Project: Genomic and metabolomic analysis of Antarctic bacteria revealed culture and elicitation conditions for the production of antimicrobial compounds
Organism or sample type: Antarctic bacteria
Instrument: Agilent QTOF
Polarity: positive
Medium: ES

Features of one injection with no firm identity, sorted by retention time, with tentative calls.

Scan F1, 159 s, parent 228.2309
**Very strong** 55.0170 [C3H3O+ loss of C11H27N]
**Medium** 53.0385 [C4H5+ loss of C10H25NO], 55.0529 [C4H7+ loss of C10H23NO], 58.0303, 59.0350, 72.9360, 80.0443
**Weak** 91.0515, 200.0587
Annotation: Ion C14H30NO+, likely [M+H]+ of C14H29NO; structure open. A better scan would help confirm this.

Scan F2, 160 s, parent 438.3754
**Very strong** 57.0696 [C4H9+]
**Strong** 89.0570
**Medium** 55.0539 [C4H7+], 71.0849 [C5H11+], 83.0821, 92.0470, 117.0689 [C9H9+], 121.0906, 174.1271 [C12H16N+], 183.0880, 221.0974
**Weak** 90.0610, 105.0642, 132.0451, 144.9553, 184.0703, 198.8353, 263.1231
Annotation: Ion C23H52NO6+, likely [M+NH4]+ of C23H48O6; structure open. A better scan would help confirm this.
Structure candidates for C23H48O6 [M+NH4]+, most likely first: 2-[2-[2-[2-(2-tridecoxyethoxy)ethoxy]ethoxy]ethoxy]ethanol, CCCCCCCCCCCCCOCCOCCOCCOCCOCCO, p=0.21 | something else, p=0.79

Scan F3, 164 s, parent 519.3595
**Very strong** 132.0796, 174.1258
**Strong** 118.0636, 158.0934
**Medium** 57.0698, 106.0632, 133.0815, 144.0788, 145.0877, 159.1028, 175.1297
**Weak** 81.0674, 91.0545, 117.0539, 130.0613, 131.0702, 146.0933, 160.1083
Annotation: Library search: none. Formula: undetermined. By mass alone: 117.0539 C5H9O3+, 91.0545 C7H7+, 57.0698 C4H9+.

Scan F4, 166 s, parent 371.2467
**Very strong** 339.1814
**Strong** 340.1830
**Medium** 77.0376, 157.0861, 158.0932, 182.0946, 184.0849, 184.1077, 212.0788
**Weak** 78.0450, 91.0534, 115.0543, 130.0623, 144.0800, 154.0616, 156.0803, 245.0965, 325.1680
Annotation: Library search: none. Formula: undetermined. By mass alone: 156.0803 C11H10N+, 115.0543 C9H7+.

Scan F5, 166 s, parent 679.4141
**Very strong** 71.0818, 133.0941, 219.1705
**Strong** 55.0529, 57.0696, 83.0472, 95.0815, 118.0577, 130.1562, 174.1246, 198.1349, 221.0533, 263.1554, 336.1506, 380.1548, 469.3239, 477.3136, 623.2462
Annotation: Composition C39H60NaO8+; not identified further. This ion alone may not settle the call. Some main peaks are unassigned, so the spectrum may be mixed.

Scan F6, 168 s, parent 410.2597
**Very strong** 55.0532 [C4H7+], 93.0559, 167.0725, 184.0983
**Strong** 107.0597 [C6H7N2+], 108.0658, 168.0766, 169.0863, 183.0893 [C12H11N2+], 194.0835, 200.0506
**Medium** 72.0421, 92.0476 [C6H6N+], 94.0625, 135.0900 [C8H11N2+], 166.0648 [C12H8N+], 185.0971, 193.0710
Annotation: Best ion formula, uncertain: C25H36N3S+.

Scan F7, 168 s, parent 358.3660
**Very strong** 57.0697 [C4H9+]
**Strong** 70.0649 [C4H8N+]
**Medium** 55.0529 [C4H7+], 68.0477 [C4H6N+], 72.0439 [C3H6NO+], 74.0595 [C3H8NO+], 79.0503, 87.0393, 88.0741 [C4H10NO+], 102.0907 [C5H12NO+], 104.0531, 133.0129, 143.0686, 167.0718, 176.9856, 230.0939, 233.1052, 244.1012
Annotation: Ion C22H48NO2+, likely [M+H]+ of C22H47NO2; structure open.

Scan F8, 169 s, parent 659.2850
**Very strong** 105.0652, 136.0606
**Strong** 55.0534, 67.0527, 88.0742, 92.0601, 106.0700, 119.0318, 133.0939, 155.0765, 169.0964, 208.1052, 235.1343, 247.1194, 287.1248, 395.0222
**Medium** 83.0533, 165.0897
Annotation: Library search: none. Formula: undetermined. By mass alone: 88.0742 C4H10NO+, 55.0534 C4H7+.

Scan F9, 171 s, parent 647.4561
**Very strong** 57.0692 [C4H9+]
**Strong** 147.1155 [C11H15+]
**Medium** 235.0496 [C12H12O3P+]
**Weak** 55.0540, 58.0726, 91.0535 [C7H7+], 95.0470, 104.0583, 105.0706 [C8H9+], 117.0709, 119.0844 [C9H11+], 120.0846, 141.0093, 148.1180, 236.0471, 273.0965, 291.1097, 347.1689
Annotation: Tentatively Irgafos 168, CC(C)(C)c1ccc(OP(Oc2ccc(C(C)(C)C)cc2C(C)(C)C)Oc2ccc(C(C)(C)C)cc2C(C)(C)C)c(C(C)(C)C)c1 (C42H63O3P, [M+H]+).
Structure candidates for C42H63O3P [M+H]+, most likely first: Irgafos 168, CC(C)(C)c1ccc(OP(Oc2ccc(C(C)(C)C)cc2C(C)(C)C)Oc2ccc(C(C)(C)C)cc2C(C)(C)C)c(C(C)(C)C)c1, p=0.53 | something else, p=0.47

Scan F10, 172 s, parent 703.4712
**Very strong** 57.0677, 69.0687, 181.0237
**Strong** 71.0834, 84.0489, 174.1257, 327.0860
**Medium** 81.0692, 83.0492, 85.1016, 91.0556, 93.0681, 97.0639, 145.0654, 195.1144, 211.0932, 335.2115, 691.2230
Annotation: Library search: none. Formula: undetermined. By mass alone: 85.1016 C6H13+, 69.0687 C5H9+.

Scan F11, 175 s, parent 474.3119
**Very strong** 57.0698 [C4H9+]
**Strong** 156.0207
**Medium** 77.0382 [C6H5+], 91.0548 [C7H7+], 174.0314 [C6H9NO3P+], 250.0616 [C12H13NO3P+]
**Weak** 58.0730, 95.0460, 104.0595, 105.0689 [C8H9+], 117.0695, 132.0738, 132.0962, 138.0094, 147.1160 [C11H15+], 148.1250, 157.0264, 215.0234
Annotation: Best ion formula, uncertain: C28H45NO3P+. Class: Benzene and substituted derivatives.
Structure candidates for C28H44NO3P [M+H]+, most likely first: CC(C)(C)c1ccc(OP(N)(=O)Oc2ccc(C(C)(C)C)cc2C(C)(C)C)c(C(C)(C)C)c1 (in silico), p=0.15 | something else, p=0.85

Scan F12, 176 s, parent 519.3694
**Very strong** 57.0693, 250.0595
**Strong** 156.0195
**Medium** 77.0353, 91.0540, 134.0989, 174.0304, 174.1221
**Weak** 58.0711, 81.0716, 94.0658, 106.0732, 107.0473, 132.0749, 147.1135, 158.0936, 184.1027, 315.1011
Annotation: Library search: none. Formula: undetermined. By mass alone: 94.0658 C6H8N+, 91.0540 C7H7+, 57.0693 C4H9+.

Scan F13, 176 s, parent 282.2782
**Very strong** 55.0541 [C4H7+]
**Medium** 55.0168 [C3H3O+], 56.0557, 77.0400
**Weak** 53.0399 [C4H5+], 57.0539, 59.0403, 67.0559, 69.0669, 74.0507, 80.0958, 91.0533 [C7H7+ loss of C11H29NO], 109.0856, 143.0727
Annotation: Best ion formula, uncertain: C18H36NO+. A better scan would help confirm this.

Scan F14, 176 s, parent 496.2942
**Very strong** 57.0689 [C4H9+]
**Strong** 104.0559, 144.0804 [C10H10N+], 161.0657, 198.1171, 206.0974 [C15H12N+], 224.1444 [C16H18N+]
**Medium** 102.0907, 154.0629, 168.0699, 183.0907, 216.1680, 221.1062, 235.0771, 247.1133, 288.1234, 327.1828, 357.1472
Annotation: Best ion formula, uncertain: C28H44NNaO3P+. This ion alone may not settle the call.

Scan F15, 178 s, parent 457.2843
**Very strong** 57.0695 [C4H9+]
**Strong** 55.0536 [C4H7+]
**Medium** 91.0530 [C7H7+], 104.0591, 195.0556, 215.0240, 289.0962 [C16H18O3P+ loss of C12H24]
**Weak** 58.0742, 77.0377 [C6H5+], 81.0655, 95.0480, 105.0696 [C8H9+], 117.0685 [C9H9+], 119.0858 [C9H11+], 149.1201, 153.0072, 168.0578, 177.0441
Annotation: Ion C28H42O3P+, likely [M+H]+ of C28H41O3P; structure open.

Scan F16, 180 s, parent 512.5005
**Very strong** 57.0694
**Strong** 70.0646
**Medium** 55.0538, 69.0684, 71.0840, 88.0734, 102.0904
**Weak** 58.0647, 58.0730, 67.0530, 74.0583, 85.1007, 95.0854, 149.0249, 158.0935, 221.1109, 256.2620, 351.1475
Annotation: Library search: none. Candidate ion formulas, none certain: C32H66NO3+ 0.73. If C32H66NO3+: peaks explained: 102.0904 C5H12NO+, 95.0854 C7H11+, 85.1007 C6H13+, 71.0840 C5H11+, 70.0646 C4H8N+, 69.0684 C5H9+, 58.0647 C3H8N+, 57.0694 C4H9+, 55.0538 C4H7+.

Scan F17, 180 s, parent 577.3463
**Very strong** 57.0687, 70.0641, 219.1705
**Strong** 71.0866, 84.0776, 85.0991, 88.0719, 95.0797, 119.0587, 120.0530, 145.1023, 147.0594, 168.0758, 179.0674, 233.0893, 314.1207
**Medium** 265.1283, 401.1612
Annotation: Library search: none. Formula: undetermined. By mass alone: 71.0866 C5H11+, 70.0641 C4H8N+, 57.0687 C4H9+. Possible markers: 70.0641 (proline immonium).

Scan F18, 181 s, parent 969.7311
**Very strong** 335.2151 [C18H32NaO4+]
**Strong** 57.0682 [C4H9+], 67.0530, 336.2137, 657.4997 [C39H70NaO6+]
**Medium** 59.0501 [C3H7O+], 69.0685 [C5H9+], 71.0848 [C5H11+], 81.0660, 93.0667, 95.0846 [C7H11+], 101.0674, 121.1006 [C9H13+], 317.2032, 375.2435, 658.5053, 661.0145, 685.4578 [C39H66NaO8+]
Annotation: Best ion formula, uncertain: C57H102NaO10+.

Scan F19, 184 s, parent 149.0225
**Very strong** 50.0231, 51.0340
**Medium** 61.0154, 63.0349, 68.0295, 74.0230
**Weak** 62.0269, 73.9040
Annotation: Best ion formula, uncertain: C8H5O3+. A better scan would help confirm this. Some main peaks are unassigned, so the spectrum may be mixed.

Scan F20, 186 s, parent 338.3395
**Very strong** 55.0537 [C4H7+]
**Medium** 57.0702 [C4H9+], 72.0436 [C3H6NO+]
**Weak** 55.0178 [C3H3O+], 57.0314, 58.0700, 65.0418, 67.0530, 69.0707, 70.0738, 71.0493, 71.0641, 74.0607 [C3H8NO+], 79.0540 [C6H7+], 81.0716, 82.0620, 88.0742 [C4H10NO+], 315.1802
Annotation: A weak lead: FA 22:1 amide, C22H43NO, [M+H]+.

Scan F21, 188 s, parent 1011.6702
**Very strong** 335.2185, 349.1939, 699.4384, 700.4319
**Strong** 55.0548 [C4H7+], 67.0534 [C5H7+], 69.0696 [C5H9+], 79.0518, 685.4571 [C39H66NaO8+], 686.4555, 1011.6586
**Medium** 81.0683, 99.0764, 121.0978, 305.2004, 350.1941, 389.2256, 701.4393
Annotation: Best ion formula, uncertain: C57H96NaO13+.

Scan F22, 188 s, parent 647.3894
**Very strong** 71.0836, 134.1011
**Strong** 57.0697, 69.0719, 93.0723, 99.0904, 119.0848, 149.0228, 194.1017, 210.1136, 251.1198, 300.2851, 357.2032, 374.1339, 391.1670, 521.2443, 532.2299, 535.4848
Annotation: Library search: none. Formula: undetermined. By mass alone: 99.0904 C5H11N2+, 57.0697 C4H9+.

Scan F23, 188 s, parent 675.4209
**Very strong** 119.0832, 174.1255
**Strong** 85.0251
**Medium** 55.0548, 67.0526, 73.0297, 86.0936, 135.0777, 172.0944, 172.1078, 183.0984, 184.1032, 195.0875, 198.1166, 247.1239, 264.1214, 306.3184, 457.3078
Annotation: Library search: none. Formula: undetermined. By mass alone: 73.0297 C3H5O2+, 55.0548 C4H7+.

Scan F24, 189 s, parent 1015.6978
**Very strong** 703.4667
**Strong** 335.2163 [C18H32NaO4+], 353.2270, 704.4739, 1015.6913 [C57H100NaO13+ precursor]
**Medium** 69.0682 [C5H9+], 93.0689 [C7H9+], 95.0872, 97.1021 [C7H13+], 354.2230, 375.2453, 685.4570 [C39H66NaO8+], 686.4540, 705.4707
**Weak** 55.0532 [C4H7+], 81.0687, 111.0783 [C5H12NaO+], 336.2159
Annotation: Best ion formula, uncertain: C57H100NaO13+.

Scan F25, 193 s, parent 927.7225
**Very strong** 335.2144
**Strong** 55.0542 [C4H7+], 57.0693 [C4H9+], 71.0844 [C5H11+], 81.0679, 95.0853 [C7H11+], 629.4742
**Medium** 67.0537 [C5H7+], 69.0678, 71.0477 [C4H7O+], 83.0832, 107.0824, 109.1055, 139.1111 [C9H15O+], 336.2162, 375.2389 [C19H35O7+], 615.4857 [C35H67O8+], 671.4749
Annotation: Best ion formula, uncertain: C55H100NaO9+.
